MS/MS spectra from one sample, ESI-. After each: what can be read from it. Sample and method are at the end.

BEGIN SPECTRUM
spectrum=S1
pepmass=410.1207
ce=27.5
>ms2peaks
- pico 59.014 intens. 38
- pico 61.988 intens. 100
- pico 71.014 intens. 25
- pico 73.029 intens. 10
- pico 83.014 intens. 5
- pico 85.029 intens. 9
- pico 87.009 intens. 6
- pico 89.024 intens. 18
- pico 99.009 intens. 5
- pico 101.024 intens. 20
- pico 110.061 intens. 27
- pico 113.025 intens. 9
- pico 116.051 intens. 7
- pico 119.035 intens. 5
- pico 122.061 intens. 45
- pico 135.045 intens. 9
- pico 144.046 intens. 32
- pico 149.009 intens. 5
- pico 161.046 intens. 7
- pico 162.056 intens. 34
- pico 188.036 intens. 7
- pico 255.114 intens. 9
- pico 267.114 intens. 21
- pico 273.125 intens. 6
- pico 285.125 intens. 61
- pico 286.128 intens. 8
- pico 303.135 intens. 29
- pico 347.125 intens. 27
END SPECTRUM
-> Candidate ion formulas, none certain: C17H20N3O9- 0.84. If C17H20N3O9-: assigned ions: 303.135 C16H19N2O4-, 285.125 C16H17N2O3-, 273.125 C15H17N2O3-, 267.114 C16H15N2O2-, 188.036 C10H6NO3-, 162.056 C9H8NO2-, 161.046 C6H9O5-, 149.009 C4H5O6-, 144.046 C9H6NO-, 135.045 C8H7O2-, 122.061 C7H8NO-, 119.035 C4H7O4-, 116.051 C8H6N-, 113.025 C5H5O3-, 110.061 C6H8NO-, 101.024 C4H5O3-, 99.009 C4H3O3-, 89.024 C3H5O3-, 87.009 C3H3O3-, 85.029 C4H5O2-, 83.014 C4H3O2-, 73.029 C3H5O2-, 71.014 C3H3O2-, 59.014 C2H3O2-.

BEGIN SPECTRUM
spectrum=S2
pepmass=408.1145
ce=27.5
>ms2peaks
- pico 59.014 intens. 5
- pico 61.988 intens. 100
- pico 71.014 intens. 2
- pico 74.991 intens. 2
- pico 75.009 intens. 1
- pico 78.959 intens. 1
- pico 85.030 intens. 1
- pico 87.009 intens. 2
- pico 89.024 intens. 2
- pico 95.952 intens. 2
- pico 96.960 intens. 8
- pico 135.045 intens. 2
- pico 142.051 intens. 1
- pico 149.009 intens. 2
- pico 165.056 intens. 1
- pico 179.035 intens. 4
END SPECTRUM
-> Candidate ion formulas, none certain: C16H26NO7S2- 0.09.

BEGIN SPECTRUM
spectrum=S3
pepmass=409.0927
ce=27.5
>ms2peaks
- pico 59.014 intens. 4
- pico 71.014 intens. 1
- pico 72.993 intens. 2
- pico 84.993 intens. 10 = C3HO3-
- pico 87.009 intens. 1
- pico 96.960 intens. 2
- pico 112.988 intens. 100 = C4HO4-
- pico 113.991 intens. 2
- pico 115.056 intens. 2
- pico 117.035 intens. 1
- pico 119.051 intens. 2
- pico 131.050 intens. 4
- pico 132.942 intens. 1
- pico 133.066 intens. 10 = C9H9O-
- pico 145.067 intens. 1
- pico 147.045 intens. 82 = C9H7O2-
- pico 148.049 intens. 4
- pico 161.061 intens. 9 = C10H9O2-
- pico 171.045 intens. 1
- pico 173.061 intens. 1
- pico 179.035 intens. 1
- pico 189.056 intens. 19 = C11H9O3-
- pico 190.061 intens. 2
- pico 217.050 intens. 4
END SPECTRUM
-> Ion formula probably C22H17O8-.
Chance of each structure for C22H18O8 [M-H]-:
- 2,3-bis[[(E)-3-phenylprop-2-enoyl]oxy]butanedioic acid, O=C(C=Cc1ccccc1)OC(C(=O)O)C(OC(=O)C=Cc1ccccc1)C(=O)O 44%
- other 56%

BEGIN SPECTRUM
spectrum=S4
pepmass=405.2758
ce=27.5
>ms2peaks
- pico 58.030 intens. 12 = C2H4NO-
- pico 59.014 intens. 1
- pico 70.030 intens. 1
- pico 74.025 intens. 2 = C2H4NO2-
- pico 82.030 intens. 2 = C4H4NO-
- pico 83.061 intens. 4 = C4H7N2-
- pico 84.046 intens. 5 = C4H6NO-
- pico 97.041 intens. 1
- pico 98.024 intens. 1
- pico 99.056 intens. 1
- pico 101.072 intens. 8 = C4H9N2O-
- pico 107.025 intens. 1
- pico 109.041 intens. 10 = C5H5N2O-
- pico 125.036 intens. 2
- pico 125.072 intens. 3 = C6H9N2O-
- pico 127.051 intens. 51 = C5H7N2O2-
- pico 128.035 intens. 11 = C5H6NO3-
- pico 128.055 intens. 2
- pico 129.039 intens. 1
- pico 145.062 intens. 47 = C5H9N2O3-
- pico 146.065 intens. 2
- pico 276.233 intens. 1
- pico 343.275 intens. 10
- pico 344.276 intens. 2
- pico 361.285 intens. 2
- pico 387.264 intens. 8
- pico 388.262 intens. 1
- pico 405.275 intens. 100 = C23H37N2O4- (precursor)
END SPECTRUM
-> Probably FA 18:3 amide of glutamine, C23H38N2O4, as [M-H]-.

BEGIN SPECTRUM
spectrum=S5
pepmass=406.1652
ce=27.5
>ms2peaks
- pico 58.030 intens. 14 = C2H4NO-
- pico 59.014 intens. 9 = C2H3O2-
- pico 74.025 intens. 27 = C2H4NO2-
- pico 86.025 intens. 13 = C3H4NO2-
- pico 87.056 intens. 6 = C3H7N2O-
- pico 99.056 intens. 25 = C4H7N2O-
- pico 101.072 intens. 6 = C4H9N2O-
- pico 102.056 intens. 5 = C4H8NO2-
- pico 127.052 intens. 6 = C5H7N2O2-
- pico 128.035 intens. 75 = C5H6NO3-
- pico 133.070 intens. 19 = C6H13OS-
- pico 135.057 intens. 8 = C7H7N2O-
- pico 143.046 intens. 100 = C5H7N2O3-
- pico 146.047 intens. 10 = C5H8NO4-
- pico 153.068 intens. 7 = C7H9N2O2-
- pico 159.045 intens. 5 = C10H7O2-
- pico 167.083 intens. 6 = C8H11N2O2-
- pico 179.046 intens. 25 = C8H7N2O3-
- pico 187.076 intens. 14 = C12H11O2-
- pico 197.057 intens. 5 = C8H9N2O4-
- pico 210.088 intens. 22 = C9H12N3O3- (loss of C7H16O4S)
- pico 231.102 intens. 8 = C14H15O3- (loss of C2H13N3O4S)
- pico 254.078 intens. 49 = C10H12N3O5- (loss of C6H16O2S)
- pico 272.089 intens. 56 = C10H14N3O6- (loss of C6H14OS)
- pico 275.093 intens. 51
- pico 277.123 intens. 5 = C11H21N2O4S- (loss of C5H7NO3)
- pico 388.154 intens. 9
- pico 406.165 intens. 60 = C16H28N3O7S- (precursor)
END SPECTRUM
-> Tentatively CCCCCC(O)SCC(NC(=O)CCC(N)C(=O)O)C(=O)NCC(=O)O or a related isomer (C16H29N3O7S, [M-H]-). Class: Carboxylic acids and derivatives.

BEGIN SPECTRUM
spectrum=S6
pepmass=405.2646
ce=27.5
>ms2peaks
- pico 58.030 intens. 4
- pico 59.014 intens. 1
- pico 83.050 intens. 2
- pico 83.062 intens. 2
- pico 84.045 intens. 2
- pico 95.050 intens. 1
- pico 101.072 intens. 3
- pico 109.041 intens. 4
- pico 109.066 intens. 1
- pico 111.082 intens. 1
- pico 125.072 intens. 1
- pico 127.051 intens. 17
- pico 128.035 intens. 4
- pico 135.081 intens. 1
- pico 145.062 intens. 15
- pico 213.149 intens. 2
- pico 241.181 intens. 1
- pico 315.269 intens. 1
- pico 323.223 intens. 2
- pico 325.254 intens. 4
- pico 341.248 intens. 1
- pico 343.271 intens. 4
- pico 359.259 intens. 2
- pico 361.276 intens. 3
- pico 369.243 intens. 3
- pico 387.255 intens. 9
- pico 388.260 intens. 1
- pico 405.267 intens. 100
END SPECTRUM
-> Ion formula probably C24H37O5-. The call may need more than this one scan.

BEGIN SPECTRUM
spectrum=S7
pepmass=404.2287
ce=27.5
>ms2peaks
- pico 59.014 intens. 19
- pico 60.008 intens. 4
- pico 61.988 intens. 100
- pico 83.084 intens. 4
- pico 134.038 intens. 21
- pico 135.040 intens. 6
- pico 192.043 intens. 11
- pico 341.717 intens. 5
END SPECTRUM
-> By mass alone: 59.014 C2H3O2-. Candidate ion formulas, none certain: C19H34NO8- 0.71.

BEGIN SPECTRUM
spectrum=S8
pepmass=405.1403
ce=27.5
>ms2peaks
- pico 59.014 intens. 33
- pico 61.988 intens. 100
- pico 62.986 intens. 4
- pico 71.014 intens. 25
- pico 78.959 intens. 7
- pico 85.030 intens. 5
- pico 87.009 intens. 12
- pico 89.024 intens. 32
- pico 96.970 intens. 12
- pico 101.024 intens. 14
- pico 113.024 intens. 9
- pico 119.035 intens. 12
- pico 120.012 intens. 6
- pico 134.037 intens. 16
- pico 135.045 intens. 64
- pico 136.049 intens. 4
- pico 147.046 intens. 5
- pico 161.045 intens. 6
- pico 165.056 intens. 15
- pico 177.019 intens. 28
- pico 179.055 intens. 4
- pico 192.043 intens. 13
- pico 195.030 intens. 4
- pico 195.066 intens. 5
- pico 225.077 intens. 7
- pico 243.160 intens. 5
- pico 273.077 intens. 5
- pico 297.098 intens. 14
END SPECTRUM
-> By mass alone: 119.035 C4H7O4-, 113.024 C5H5O3-, 101.024 C4H5O3-, 89.024 C3H5O3-, 87.009 C3H3O3-, 71.014 C3H3O2-, 59.014 C2H3O2-. Possible markers: 89.024 (lactate).

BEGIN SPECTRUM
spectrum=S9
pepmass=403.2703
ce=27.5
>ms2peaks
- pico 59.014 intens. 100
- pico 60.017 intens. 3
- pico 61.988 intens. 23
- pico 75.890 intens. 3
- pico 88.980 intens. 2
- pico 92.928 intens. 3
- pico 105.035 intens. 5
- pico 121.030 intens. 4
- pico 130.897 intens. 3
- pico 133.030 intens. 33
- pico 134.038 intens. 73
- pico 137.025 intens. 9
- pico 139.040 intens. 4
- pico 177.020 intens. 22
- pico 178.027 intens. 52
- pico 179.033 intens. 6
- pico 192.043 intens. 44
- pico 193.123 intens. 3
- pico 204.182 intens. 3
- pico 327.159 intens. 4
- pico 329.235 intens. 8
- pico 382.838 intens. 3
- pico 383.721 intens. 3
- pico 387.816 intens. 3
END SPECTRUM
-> By mass alone: 105.035 C7H5O-, 59.014 C2H3O2-.

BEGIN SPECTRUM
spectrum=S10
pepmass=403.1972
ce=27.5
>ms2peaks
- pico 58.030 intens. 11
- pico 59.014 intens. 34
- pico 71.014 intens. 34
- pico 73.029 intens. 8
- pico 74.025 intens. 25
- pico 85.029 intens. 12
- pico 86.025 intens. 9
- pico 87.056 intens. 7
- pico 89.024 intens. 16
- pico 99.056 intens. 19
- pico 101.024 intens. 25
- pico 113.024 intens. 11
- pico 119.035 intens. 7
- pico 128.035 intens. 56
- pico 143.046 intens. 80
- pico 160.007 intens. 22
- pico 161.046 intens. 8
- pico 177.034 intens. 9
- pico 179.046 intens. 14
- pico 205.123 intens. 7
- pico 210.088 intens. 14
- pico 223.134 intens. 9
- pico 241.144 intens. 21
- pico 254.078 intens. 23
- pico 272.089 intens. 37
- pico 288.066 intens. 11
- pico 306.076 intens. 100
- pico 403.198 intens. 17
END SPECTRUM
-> Likely formula C19H32O9 ([M-H]-, ion C19H31O9-). Some main peaks are unassigned, so the spectrum may be mixed.

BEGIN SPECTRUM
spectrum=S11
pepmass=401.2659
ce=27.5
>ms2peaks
- pico 59.014 intens. 13 = C2H3O2-
- pico 61.988 intens. 100
- pico 71.014 intens. 5 = C3H3O2-
- pico 79.954 intens. 4
- pico 121.030 intens. 60 = C7H5O2-
- pico 122.032 intens. 4
- pico 148.166 intens. 4
- pico 162.839 intens. 6
- pico 179.141 intens. 4
- pico 181.067 intens. 6 = C13H9O-
- pico 225.055 intens. 4
- pico 313.071 intens. 14
- pico 357.063 intens. 5
END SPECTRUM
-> Ion formula probably C20H37N2O6-.

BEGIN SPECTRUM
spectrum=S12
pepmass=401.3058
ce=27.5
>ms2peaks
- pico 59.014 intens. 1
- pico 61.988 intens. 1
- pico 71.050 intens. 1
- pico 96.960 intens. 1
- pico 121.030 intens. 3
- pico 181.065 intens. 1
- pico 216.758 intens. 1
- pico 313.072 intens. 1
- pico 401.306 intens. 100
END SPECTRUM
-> Candidate ion formulas, none certain: C26H41O3- 0.83. If C26H41O3-: main product ions: 121.030 C7H5O2-, 71.050 C4H7O-, 59.014 C2H3O2-.

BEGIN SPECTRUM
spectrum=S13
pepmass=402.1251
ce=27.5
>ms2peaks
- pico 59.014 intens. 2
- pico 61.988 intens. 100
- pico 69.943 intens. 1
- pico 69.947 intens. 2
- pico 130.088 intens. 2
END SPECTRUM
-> Candidate ion formulas, none certain: C13H24NO13- 0.82.

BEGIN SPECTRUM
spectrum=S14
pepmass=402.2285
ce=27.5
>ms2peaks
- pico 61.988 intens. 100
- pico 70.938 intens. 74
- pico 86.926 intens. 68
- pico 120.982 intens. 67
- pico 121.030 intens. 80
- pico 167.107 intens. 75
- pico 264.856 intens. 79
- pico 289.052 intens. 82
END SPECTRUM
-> Ion formula probably C23H32NO5-. Some main peaks are unassigned, so the spectrum may be mixed.

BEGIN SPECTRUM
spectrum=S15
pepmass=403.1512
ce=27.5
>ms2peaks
- pico 59.014 intens. 50 = C2H3O2-
- pico 61.988 intens. 4
- pico 71.014 intens. 5 = C3H3O2-
- pico 73.030 intens. 4
- pico 87.009 intens. 4 = C3H3O3-
- pico 122.061 intens. 16 = C7H8NO-
- pico 135.045 intens. 12 = C8H7O2-
- pico 144.046 intens. 5 = C9H6NO-
- pico 145.053 intens. 6
- pico 146.061 intens. 7 = C9H8NO-
- pico 160.040 intens. 42 = C9H6NO2-
- pico 161.048 intens. 18 = C9H7NO2-•
- pico 176.035 intens. 6 = C9H6NO3-
- pico 177.043 intens. 6
- pico 179.035 intens. 7 = C9H7O4-
- pico 189.043 intens. 45 = C10H7NO3-•
- pico 190.049 intens. 6
- pico 193.038 intens. 12 = C9H7NO4-•
- pico 221.034 intens. 12 = C10H7NO5-•
- pico 221.069 intens. 14
- pico 243.114 intens. 6 = C14H15N2O2- (loss of C6H8O5)
- pico 253.059 intens. 7
- pico 267.114 intens. 28
- pico 283.109 intens. 4 = C16H15N2O3- (loss of C4H8O4)
- pico 311.104 intens. 48 = C17H15N2O4- (loss of C3H8O3)
- pico 312.107 intens. 5
- pico 343.130 intens. 100
- pico 344.133 intens. 15
END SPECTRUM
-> Ion formula probably C20H23N2O7-.

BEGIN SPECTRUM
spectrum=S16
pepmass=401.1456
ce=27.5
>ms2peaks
- pico 59.014 intens. 100 = C2H3O2-
- pico 61.988 intens. 6
- pico 71.014 intens. 11 = C3H3O2-
- pico 74.025 intens. 3
- pico 85.029 intens. 2
- pico 87.009 intens. 5 = C3H3O3-
- pico 89.024 intens. 10 = C3H5O3-
- pico 93.035 intens. 2
- pico 95.014 intens. 2
- pico 101.025 intens. 5 = C4H5O3-
- pico 113.024 intens. 4 = C5H5O3-
- pico 119.035 intens. 4
- pico 121.030 intens. 2
- pico 123.045 intens. 2
- pico 135.046 intens. 8 = C8H7O2-
- pico 137.024 intens. 2
- pico 146.038 intens. 15 = C9H6O2-•
- pico 161.061 intens. 6 = C10H9O2-
- pico 163.040 intens. 5 = C9H7O3-
- pico 164.048 intens. 18 = C9H8O3-•
- pico 165.052 intens. 2
- pico 179.071 intens. 58 = C10H11O3-
- pico 180.075 intens. 4
- pico 197.081 intens. 2
- pico 221.118 intens. 2
- pico 225.092 intens. 2
- pico 359.125 intens. 2
- pico 401.140 intens. 16
END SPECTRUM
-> Tentatively coniferin, COc1cc(C=CCO)ccc1OC1OC(CO)C(O)C(O)C1O or a related isomer (C16H22O8, [M+CH3COO]-). Class: Organooxygen compounds.
Chance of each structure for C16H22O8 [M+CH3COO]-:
- coniferin, COc1cc(C=CCO)ccc1OC1OC(CO)C(O)C(O)C1O 63%
- COc1ccc(C=CCO)cc1OC1OC(CO)C(O)C(O)C1O 3%
- other 34%

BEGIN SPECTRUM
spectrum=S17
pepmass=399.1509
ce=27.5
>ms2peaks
- pico 59.014 intens. 73 = C2H3O2-
- pico 61.988 intens. 100
- pico 71.014 intens. 44 = C3H3O2-
- pico 73.029 intens. 23 = C3H5O2-
- pico 75.009 intens. 11 = C2H3O3-
- pico 83.014 intens. 12 = C4H3O2-
- pico 85.029 intens. 32 = C4H5O2-
- pico 87.009 intens. 19 = C3H3O3-
- pico 89.025 intens. 24 = C3H5O3-
- pico 99.009 intens. 13 = C4H3O3-
- pico 101.024 intens. 49 = C4H5O3-
- pico 113.025 intens. 16 = C5H5O3-
- pico 117.004 intens. 15
- pico 131.020 intens. 16
- pico 134.037 intens. 16 = C8H6O2-•
- pico 135.046 intens. 11 = C8H7O2-
- pico 149.010 intens. 11 = C4H5O6-
- pico 149.060 intens. 28 = C9H9O2-
- pico 152.012 intens. 9
- pico 159.015 intens. 9 = C2H7O8-
- pico 161.046 intens. 14 = C6H9O5-
- pico 165.056 intens. 9 = C9H9O3-
- pico 177.077 intens. 10 = C7H13O5-
- pico 237.041 intens. 10
- pico 237.097 intens. 18
- pico 267.088 intens. 19 = C13H15O6- (loss of C2H12O6)
- pico 339.129 intens. 35
- pico 399.153 intens. 15 = C15H27O12- (precursor)
END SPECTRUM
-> Composition C15H27O12-; not identified further.

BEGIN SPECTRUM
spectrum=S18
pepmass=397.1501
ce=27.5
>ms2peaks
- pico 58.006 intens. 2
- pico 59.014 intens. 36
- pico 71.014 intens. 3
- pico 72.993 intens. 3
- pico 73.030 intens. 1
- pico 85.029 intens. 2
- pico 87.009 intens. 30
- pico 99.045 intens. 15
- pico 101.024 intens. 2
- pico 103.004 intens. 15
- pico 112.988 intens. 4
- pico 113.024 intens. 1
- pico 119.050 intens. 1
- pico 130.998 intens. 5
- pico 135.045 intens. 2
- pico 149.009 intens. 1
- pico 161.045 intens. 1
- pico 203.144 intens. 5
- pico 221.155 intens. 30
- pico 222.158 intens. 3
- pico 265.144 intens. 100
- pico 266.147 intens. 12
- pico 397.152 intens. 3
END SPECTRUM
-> By mass alone: 103.004 C3H3O4-, 99.045 C5H7O2-, 87.009 C3H3O3-, 59.014 C2H3O2-.

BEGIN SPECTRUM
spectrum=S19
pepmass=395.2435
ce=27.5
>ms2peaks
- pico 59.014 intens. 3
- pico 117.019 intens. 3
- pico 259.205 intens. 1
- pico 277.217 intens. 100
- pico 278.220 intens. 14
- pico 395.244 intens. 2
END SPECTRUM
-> Ion formula probably C22H35O6-.

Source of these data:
Species named by the depositors: Pterocarpus macrocarpus
Acquired on: Q Exactive
Data set: Reference metabolome of Pterocarpus macrocarpus, several tissues, redundant spectra removed
